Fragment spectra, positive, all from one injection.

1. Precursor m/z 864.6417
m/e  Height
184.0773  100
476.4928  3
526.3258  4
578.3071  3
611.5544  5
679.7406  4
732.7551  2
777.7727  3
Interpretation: The ion is C50H91NO8P+. RT 58.1 min.

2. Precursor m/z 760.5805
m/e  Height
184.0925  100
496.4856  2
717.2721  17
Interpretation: Ion formula probably C42H83NO8P+. A better scan would help confirm this. Some main peaks are unassigned, so the spectrum may be mixed. RT 58.1 min.

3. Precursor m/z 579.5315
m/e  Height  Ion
95.0854  56  C7H11+
97.1010  23  C7H13+
109.1010  39  C8H13+
111.1167  11  C8H15+
123.1166  22  C9H15+
137.1322  11  C10H17+
151.1478  4  C11H19+
239.2365  14  C16H31O+
267.2675  9  C18H35O+
579.5336  100  C37H71O4+ precursor
Interpretation: Ion formula probably C37H71O4+. RT 59.2 min.

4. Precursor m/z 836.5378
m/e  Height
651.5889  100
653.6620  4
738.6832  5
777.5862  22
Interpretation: The ion is C46H79NO10P+. A better scan would help confirm this. RT 58.7 min.

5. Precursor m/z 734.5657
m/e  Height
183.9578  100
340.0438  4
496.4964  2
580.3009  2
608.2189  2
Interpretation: The ion is C40H81NO8P+. A better scan would help confirm this. RT 59.0 min.

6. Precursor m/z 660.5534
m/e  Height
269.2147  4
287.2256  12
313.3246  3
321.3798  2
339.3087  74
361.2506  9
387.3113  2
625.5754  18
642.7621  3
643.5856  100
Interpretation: Ion formula probably C41H74NO5+. Some main peaks are unassigned, so the spectrum may be mixed. RT 58.8 min.

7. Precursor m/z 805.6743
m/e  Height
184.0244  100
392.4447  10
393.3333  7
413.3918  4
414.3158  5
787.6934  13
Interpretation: Ion formula probably C45H94N2O7P+. A better scan would help confirm this. RT 58.6 min.

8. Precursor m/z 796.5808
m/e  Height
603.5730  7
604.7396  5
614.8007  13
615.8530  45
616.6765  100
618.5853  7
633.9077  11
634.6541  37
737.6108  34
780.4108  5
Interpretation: The ion is C45H83NO8P+. A better scan would help confirm this. Some main peaks are unassigned, so the spectrum may be mixed. RT 59.0 min.

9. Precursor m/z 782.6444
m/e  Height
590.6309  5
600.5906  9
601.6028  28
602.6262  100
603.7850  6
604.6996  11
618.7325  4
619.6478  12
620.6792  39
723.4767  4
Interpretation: Ion formula probably C46H88NO8+. A better scan would help confirm this. RT 58.3 min.

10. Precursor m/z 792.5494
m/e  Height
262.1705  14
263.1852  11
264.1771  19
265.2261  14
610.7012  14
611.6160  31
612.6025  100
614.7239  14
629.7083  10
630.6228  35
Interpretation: The ion is C45H79NO8P+. A better scan would help confirm this. RT 58.8 min.

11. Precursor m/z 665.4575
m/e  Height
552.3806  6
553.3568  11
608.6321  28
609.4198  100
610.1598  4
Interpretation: [M+H]+ of C42H63O4P, probably Tris(2,4-di-tert-butylphenyl)phosphate, CC(C)(C)c1ccc(OP(=O)(Oc2ccc(C(C)(C)C)cc2C(C)(C)C)Oc2ccc(C(C)(C)C)cc2C(C)(C)C)c(C(C)(C)C)c1. Likely class: Organic phosphoric acids and derivatives. The selected precursor is its M+2 isotope peak. Confidence 0.75. RT 58.4 min.

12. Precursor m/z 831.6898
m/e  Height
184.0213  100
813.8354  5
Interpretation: Ion formula probably C47H96N2O7P+. A better scan would help confirm this. Some main peaks are unassigned, so the spectrum may be mixed. RT 58.6 min.

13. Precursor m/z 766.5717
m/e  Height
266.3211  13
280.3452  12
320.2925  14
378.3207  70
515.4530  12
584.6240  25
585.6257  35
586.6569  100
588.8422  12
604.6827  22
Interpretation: Ion formula probably C44H81NO7P+. RT 58.2 min.

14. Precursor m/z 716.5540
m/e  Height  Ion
339.2839  25
353.3221  3
364.2625  11  C25H34NO+
378.2344  100
378.8729  5
392.2888  8
698.5643  15
Interpretation: Ion C40H79NO7P+, likely [M+H]+ of C40H78NO7P; structure open. A better scan would help confirm this. Confidence 0.93. RT 58.6 min.

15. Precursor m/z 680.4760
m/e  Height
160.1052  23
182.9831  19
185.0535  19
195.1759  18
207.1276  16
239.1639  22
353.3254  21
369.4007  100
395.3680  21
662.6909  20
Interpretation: Ion formula probably C42H67NO4P+. This ion alone may not settle the call. RT 58.3 min.

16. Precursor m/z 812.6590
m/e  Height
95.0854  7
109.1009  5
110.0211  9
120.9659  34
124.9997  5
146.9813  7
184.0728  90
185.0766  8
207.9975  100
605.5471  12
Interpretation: Fragments with one fitting formula: 109.1009 C8H13+, 95.0854 C7H11+. No confident formula. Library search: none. RT 58.8 min.

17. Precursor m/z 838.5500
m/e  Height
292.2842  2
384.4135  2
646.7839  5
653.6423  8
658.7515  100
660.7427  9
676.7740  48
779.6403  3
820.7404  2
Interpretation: Ion formula probably C46H79NO10P+. The selected precursor is its M+2 isotope peak. RT 58.8 min.

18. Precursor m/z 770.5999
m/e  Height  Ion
95.0853  3
97.1010  2
99.1167  2
146.9815  100  C2H5NaO4P+
184.0728  2
239.2365  4
565.5538  56  C37H73O3+
587.5358  19
711.5281  62  C39H77NaO7P+
770.6024  3  C42H86NNaO7P+ precursor
Interpretation: Ion formula probably C42H86NNaO7P+. A better scan would help confirm this. Confidence 0.79. RT 59.0 min.

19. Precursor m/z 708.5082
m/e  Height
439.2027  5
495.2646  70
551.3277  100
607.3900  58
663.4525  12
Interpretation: Losses from the precursor: C2H7N to 663.4525. Formula candidates: C44H71NO4P+ 0.12. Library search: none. RT 59.1 min.

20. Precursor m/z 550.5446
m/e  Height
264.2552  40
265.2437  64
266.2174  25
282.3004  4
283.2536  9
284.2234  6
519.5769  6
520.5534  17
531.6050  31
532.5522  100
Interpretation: Ion formula probably C36H70NO2+. The selected precursor is its M+2 isotope peak. RT 58.5 min.

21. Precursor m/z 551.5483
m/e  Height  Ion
267.2793  9  C17H35N2+
268.2630  55  C17H34NO+
281.2948  15  C18H37N2+
282.2787  100  C18H36NO+
295.3106  15  C19H39N2+
296.2943  97  C19H38NO+
299.3051  8  C18H39N2O+
309.3258  8  C20H41N2+
310.3100  57  C20H40NO+
313.3208  8  C19H41N2O+
Interpretation: [M+H]+ of C35H70N2O2; a weak lead is N-[2-(hexadecanoylamino)ethyl]heptadecanamide, CCCCCCCCCCCCCCCCC(=O)NCCNC(=O)CCCCCCCCCCCCCCC or something close to it. Confidence 0.57. RT 58.1 min.
Ranked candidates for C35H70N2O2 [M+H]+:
- N-[2-(hexadecanoylamino)ethyl]heptadecanamide, CCCCCCCCCCCCCCCCC(=O)NCCNC(=O)CCCCCCCCCCCCCCC: 0.57
- N-[3-(hexadecanoylamino)propyl]hexadecanamide, CCCCCCCCCCCCCCCC(=O)NCCCNC(=O)CCCCCCCCCCCCCCC: 0.08
- none of these: 0.35

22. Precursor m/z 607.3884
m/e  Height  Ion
95.0854  15  C7H11+
97.1010  9  C7H13+
109.1009  9  C8H13+
123.1168  5  C9H15+
265.2520  6  C18H33O+
266.2550  8
439.2029  12  C26H32O4P+
495.2648  100  C30H40O4P+
551.3278  52  C34H48O4P+
607.3847  7  C38H56O4P+ precursor
Interpretation: Ion C38H56O4P+, likely [M+H]+ of C38H55O4P; structure open. Confidence 0.81. RT 58.4 min.
Ranked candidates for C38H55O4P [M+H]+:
- CC(C)(C)c1ccc(OP(=O)(Oc2ccc(C(C)(C)C)cc2C(C)(C)C)Oc2ccc(C(C)(C)C)cc2C(C)(C)C)cc1 (in silico): 0.15
- (2-tert-butylphenyl) bis(2,4-ditert-butylphenyl) phosphate, CC(C)(C)c1ccc(OP(=O)(Oc2ccccc2C(C)(C)C)Oc2ccc(C(C)(C)C)cc2C(C)(C)C)c(C(C)(C)C)c1: 0.06
- none of these: 0.79

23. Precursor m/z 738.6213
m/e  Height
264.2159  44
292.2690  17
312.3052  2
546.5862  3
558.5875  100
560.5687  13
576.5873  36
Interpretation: The ion is C44H84NO7+. A better scan would help confirm this. RT 58.4 min.

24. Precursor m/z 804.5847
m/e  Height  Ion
184.0723  9  C5H15NO4P+
185.0312  4
186.1412  2
392.2577  100  C26H34NO2+
413.3016  44  C20H46O6P+
745.5847  2
786.6184  30
Interpretation: Ion formula probably C47H83NO7P+. Confidence 0.71. RT 58.6 min.

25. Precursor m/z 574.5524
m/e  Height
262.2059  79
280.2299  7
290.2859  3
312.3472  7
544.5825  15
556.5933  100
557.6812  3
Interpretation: The ion is C38H72NO2+. A better scan would help confirm this. Some main peaks are unassigned, so the spectrum may be mixed. RT 59.2 min.

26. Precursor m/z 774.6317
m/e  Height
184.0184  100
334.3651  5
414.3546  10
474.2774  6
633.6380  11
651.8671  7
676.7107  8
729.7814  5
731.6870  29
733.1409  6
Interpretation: Ion formula probably C44H89NO7P+. A better scan would help confirm this. RT 59.0 min.

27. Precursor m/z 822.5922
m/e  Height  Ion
91.0541  3
95.0853  6  C7H11+
109.1008  3
117.0694  2
119.0850  3
124.9993  2
131.0851  5  C10H11+
184.0727  100  C5H15NO4P+
341.3040  12  C21H41O3+
681.5795  31  C45H77O4+
Interpretation: Ion formula probably C47H85NO8P+. Confidence 0.80. RT 58.7 min.

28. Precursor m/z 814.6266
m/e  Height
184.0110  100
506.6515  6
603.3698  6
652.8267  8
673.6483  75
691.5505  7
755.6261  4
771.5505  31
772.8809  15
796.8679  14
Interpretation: Ion formula probably C46H89NO8P+. A better scan would help confirm this. RT 58.7 min.

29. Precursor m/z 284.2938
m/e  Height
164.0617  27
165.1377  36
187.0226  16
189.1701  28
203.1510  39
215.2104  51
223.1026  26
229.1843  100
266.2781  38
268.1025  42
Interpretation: Ion formula probably C18H38NO+. RT 58.9 min.

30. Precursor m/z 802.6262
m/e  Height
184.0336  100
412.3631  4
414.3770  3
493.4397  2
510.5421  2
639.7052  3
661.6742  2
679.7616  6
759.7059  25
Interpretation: Ion formula probably C45H89NO8P+. A better scan would help confirm this. RT 58.6 min.

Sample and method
Sample origin: Mus musculus
Mass spectrometer: LTQ Orbitrap Velos
Study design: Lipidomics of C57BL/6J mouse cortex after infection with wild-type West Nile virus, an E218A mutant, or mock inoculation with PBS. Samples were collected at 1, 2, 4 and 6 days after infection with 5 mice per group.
Sample metadata: strain: C57BL/6J; material: brain cortex; extract: MPLEx chloroform/methanol, lipid phase; method: LC-MS/MS lipidomics, positive mode, C18 150 mm; time: 4 days; treatment: mock (PBS)
Project: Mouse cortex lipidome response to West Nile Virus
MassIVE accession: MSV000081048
